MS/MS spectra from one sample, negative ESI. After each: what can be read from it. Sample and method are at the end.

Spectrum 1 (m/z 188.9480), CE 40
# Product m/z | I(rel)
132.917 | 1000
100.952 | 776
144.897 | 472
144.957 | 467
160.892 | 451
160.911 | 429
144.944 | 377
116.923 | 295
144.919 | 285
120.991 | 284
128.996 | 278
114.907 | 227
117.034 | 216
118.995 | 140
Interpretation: Likely inorganic or metal-containing ion. Confidence 0.80. The spectrum may be mixed. RT 4.1 min.

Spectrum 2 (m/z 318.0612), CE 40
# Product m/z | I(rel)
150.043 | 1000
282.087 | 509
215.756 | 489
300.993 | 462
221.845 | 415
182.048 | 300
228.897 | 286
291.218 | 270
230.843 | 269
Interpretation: [M+Cl]- of C10H13N5O5; a weak lead is Guanosine, Nc1nc2c(ncn2C2OC(CO)C(O)C2O)c(=O)[nH]1 or something close to it. Some main peaks are unassigned, so the spectrum may be mixed. RT 4.0 min.

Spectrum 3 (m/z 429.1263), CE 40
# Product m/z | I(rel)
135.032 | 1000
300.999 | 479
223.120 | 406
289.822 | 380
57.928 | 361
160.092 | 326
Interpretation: Tentative composition C16H21N4O10-. Some main peaks are unassigned, so the spectrum may be mixed. RT 4.0 min.

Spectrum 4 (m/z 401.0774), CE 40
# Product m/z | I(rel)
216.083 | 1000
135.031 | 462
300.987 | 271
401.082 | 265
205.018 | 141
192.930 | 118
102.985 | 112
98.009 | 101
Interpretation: Tentative formulas, best first: C14H17N4O8S- 0.66. The first would be C14H18N4O8S as [M-H]-. Under C14H17N4O8S-: fragments: 300.987 C8H5N4O7S-, 216.083 C13H14NS-, 205.018 C8H5N4OS-, 135.031 C5H3N4O-, 102.985 C3H3O2S-. RT 4.1 min.

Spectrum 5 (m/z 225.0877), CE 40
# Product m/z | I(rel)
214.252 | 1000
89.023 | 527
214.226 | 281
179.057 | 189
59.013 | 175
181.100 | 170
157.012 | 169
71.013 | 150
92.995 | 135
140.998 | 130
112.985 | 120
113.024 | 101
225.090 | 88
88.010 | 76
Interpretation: Ion formula C10H13N2O4-; adduct and structure open. A better scan would help confirm this. Some main peaks are unassigned, so the spectrum may be mixed. The spectrum may be mixed. RT 4.5 min.

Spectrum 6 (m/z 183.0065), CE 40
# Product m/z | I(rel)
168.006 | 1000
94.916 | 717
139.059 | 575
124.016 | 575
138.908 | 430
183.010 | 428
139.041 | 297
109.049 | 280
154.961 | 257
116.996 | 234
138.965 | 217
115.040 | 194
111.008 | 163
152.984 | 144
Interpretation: Not annotated. The spectrum may be mixed. RT 4.4 min.

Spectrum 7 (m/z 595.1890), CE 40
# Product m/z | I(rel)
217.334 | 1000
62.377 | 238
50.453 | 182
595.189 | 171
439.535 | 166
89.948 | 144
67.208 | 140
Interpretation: Ion formula C24H35O17-; adduct and structure open. A better scan would help confirm this. Some main peaks are unassigned, so the spectrum may be mixed. RT 4.5 min.

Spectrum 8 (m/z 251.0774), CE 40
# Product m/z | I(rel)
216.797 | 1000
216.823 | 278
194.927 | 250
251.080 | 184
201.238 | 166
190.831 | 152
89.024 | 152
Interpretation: Tentative composition C9H15O8-. A better scan would help confirm this. Some main peaks are unassigned, so the spectrum may be mixed. The spectrum may be mixed. RT 4.0 min.

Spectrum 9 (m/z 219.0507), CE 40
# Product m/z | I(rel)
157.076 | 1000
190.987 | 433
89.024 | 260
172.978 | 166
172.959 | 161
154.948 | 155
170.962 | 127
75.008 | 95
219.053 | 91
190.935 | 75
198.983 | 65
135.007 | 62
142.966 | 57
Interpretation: Tentative composition C8H11O7-. This ion alone may not settle the call. Some main peaks are unassigned, so the spectrum may be mixed. The spectrum may be mixed. RT 4.3 min.

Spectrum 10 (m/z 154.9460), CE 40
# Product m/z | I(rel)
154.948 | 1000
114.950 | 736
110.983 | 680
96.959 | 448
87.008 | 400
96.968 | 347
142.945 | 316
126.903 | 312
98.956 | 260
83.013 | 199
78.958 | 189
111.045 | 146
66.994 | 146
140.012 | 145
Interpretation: Not annotated. The spectrum may be mixed. RT 4.2 min.

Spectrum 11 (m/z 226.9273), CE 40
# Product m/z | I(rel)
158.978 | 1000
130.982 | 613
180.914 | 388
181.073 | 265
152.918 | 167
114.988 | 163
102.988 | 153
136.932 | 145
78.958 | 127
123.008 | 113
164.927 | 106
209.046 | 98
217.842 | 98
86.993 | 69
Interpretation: Likely inorganic or metal-containing ion. Confidence 0.80. The spectrum may be mixed. RT 4.3 min.

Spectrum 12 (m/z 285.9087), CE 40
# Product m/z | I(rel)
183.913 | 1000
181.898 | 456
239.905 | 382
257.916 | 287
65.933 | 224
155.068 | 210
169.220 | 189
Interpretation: Likely inorganic or metal-containing ion. Confidence 0.80. RT 4.5 min.

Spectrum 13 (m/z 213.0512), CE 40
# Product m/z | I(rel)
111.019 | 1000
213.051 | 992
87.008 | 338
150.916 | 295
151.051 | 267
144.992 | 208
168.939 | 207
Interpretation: Tentative formulas, best first: C8H9N2O5- 0.27. The spectrum may be mixed. RT 4.1 min.

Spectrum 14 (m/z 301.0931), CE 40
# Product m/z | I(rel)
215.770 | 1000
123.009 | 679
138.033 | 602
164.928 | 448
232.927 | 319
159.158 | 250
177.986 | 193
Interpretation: Tentative composition C13H17O8-. A better scan would help confirm this. Some main peaks are unassigned, so the spectrum may be mixed. RT 4.0 min.

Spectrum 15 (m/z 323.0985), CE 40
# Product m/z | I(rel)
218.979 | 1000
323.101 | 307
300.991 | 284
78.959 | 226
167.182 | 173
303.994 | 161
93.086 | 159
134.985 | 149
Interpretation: Ion formula C12H19O10-; adduct and structure open. A better scan would help confirm this. Some main peaks are unassigned, so the spectrum may be mixed. The spectrum may be mixed. RT 4.0 min.

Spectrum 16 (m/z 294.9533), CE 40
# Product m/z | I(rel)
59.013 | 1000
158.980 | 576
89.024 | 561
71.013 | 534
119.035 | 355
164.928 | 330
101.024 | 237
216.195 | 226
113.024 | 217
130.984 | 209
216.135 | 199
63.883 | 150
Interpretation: Unassigned. The spectrum may be mixed. RT 4.5 min.

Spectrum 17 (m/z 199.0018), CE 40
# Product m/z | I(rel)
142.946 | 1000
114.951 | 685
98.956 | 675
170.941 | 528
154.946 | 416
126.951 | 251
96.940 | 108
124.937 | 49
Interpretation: Likely inorganic or metal-containing ion. Confidence 0.80. The spectrum may be mixed. RT 4.3 min.

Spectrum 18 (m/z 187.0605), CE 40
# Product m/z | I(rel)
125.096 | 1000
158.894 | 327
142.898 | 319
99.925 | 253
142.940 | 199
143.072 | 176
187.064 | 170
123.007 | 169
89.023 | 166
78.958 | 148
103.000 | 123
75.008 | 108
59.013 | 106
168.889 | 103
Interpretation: No confident match or formula. The spectrum may be mixed. RT 4.3 min.

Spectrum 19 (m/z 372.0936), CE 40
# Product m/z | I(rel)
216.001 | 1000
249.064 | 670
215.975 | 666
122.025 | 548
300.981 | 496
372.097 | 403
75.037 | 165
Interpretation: Tentative composition C15H18NO10-. A better scan would help confirm this. RT 4.1 min.

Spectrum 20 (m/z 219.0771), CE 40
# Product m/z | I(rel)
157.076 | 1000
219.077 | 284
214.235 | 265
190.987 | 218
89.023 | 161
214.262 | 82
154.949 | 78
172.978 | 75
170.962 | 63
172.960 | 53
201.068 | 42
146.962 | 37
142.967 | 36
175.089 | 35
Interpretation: Tentative formulas, best first: C11H11N2O3- 0.83. The first would be C11H12N2O3 as [M-H]-. Under C11H11N2O3-: main product ions: 157.076 C10H9N2-, 89.023 C3H5O3-. RT 4.6 min.

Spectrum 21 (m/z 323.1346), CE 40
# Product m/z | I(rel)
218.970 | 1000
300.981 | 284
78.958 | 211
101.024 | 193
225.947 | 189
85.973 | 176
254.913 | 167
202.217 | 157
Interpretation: Tentative composition C13H23O9-. A better scan would help confirm this. Some main peaks are unassigned, so the spectrum may be mixed. The spectrum may be mixed. RT 4.4 min.

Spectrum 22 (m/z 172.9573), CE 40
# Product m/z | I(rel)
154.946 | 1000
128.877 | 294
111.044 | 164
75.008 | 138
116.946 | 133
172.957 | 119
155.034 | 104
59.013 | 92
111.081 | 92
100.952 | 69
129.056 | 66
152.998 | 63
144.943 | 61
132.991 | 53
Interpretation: Likely inorganic or metal-containing ion. Confidence 0.80. The spectrum may be mixed. RT 4.4 min.

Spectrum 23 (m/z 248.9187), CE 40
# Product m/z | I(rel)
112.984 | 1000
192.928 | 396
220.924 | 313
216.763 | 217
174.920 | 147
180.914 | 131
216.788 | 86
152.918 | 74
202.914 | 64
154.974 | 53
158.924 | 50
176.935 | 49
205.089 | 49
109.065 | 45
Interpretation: Likely inorganic or metal-containing ion. Confidence 0.80. The spectrum may be mixed. RT 4.5 min.

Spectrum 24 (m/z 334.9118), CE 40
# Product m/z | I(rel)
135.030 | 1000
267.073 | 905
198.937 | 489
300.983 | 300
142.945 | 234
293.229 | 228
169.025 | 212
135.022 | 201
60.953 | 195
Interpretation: Likely inorganic or metal-containing ion. A better scan would help confirm this. Confidence 0.73. The spectrum may be mixed. RT 4.1 min.

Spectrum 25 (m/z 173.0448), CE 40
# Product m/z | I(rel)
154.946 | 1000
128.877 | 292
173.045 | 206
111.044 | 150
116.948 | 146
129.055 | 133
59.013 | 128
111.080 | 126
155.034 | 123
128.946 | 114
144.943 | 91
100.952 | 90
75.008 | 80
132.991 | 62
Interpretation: Tentative composition C7H9O5-. Some main peaks are unassigned, so the spectrum may be mixed. The spectrum may be mixed. RT 4.5 min.

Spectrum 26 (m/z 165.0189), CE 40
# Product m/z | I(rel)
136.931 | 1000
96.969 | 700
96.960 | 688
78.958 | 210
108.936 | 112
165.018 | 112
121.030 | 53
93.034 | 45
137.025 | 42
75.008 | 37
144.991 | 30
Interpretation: Tentative composition C8H5O4-. Some main peaks are unassigned, so the spectrum may be mixed. The spectrum may be mixed. RT 4.4 min.

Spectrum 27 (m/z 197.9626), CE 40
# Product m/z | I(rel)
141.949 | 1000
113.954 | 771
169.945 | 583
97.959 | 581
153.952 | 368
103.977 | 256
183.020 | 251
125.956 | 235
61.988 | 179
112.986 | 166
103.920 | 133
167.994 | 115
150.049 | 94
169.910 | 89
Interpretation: Likely inorganic or metal-containing ion. Confidence 0.80. The spectrum may be mixed. RT 4.2 min.

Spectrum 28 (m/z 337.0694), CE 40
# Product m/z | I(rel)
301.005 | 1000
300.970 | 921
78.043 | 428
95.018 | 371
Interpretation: Tentative composition C13H18ClO8-. This ion alone may not settle the call. Some main peaks are unassigned, so the spectrum may be mixed. RT 4.5 min.

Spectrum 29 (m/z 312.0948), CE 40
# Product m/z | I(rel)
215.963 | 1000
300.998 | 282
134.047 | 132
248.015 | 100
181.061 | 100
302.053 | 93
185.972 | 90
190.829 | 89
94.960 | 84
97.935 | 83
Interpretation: Ion formula C11H14N5O6-; adduct and structure open. This ion alone may not settle the call. Some main peaks are unassigned, so the spectrum may be mixed. RT 4.5 min.

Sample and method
Sample origin: Triticum aestivum
Acquired on: Thermo Q Exactive HF-X Orbitrap
Strain: Zhoumai 22
Method: negative polarity, C18
Extract: 80% methanol
Material: grain
This injection: cultivar: ZM22; sample source: wheat grains
Dataset: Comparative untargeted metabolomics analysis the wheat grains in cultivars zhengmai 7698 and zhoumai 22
